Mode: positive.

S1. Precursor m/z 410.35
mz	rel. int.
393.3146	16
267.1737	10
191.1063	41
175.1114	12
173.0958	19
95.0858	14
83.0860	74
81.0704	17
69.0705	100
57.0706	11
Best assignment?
Low-mass fragments fit 95.0858 C7H11+. No confident formula. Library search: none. RT = 62.8 min

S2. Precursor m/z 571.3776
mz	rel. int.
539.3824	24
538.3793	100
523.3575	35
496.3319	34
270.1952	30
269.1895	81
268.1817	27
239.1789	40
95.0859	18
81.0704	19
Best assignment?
No confident formula. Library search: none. RT = 62.6 min

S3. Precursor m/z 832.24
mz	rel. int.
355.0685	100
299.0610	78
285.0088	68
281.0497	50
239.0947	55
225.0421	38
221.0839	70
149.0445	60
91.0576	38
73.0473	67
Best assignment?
Low-mass fragments fit 149.0445 C5H9O5+. No confident formula. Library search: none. RT = 62.6 min

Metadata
Organism or sample type: Aspergillus wentii
Instrument: Q Exactive
Study: FAC-MS A terreus
Repository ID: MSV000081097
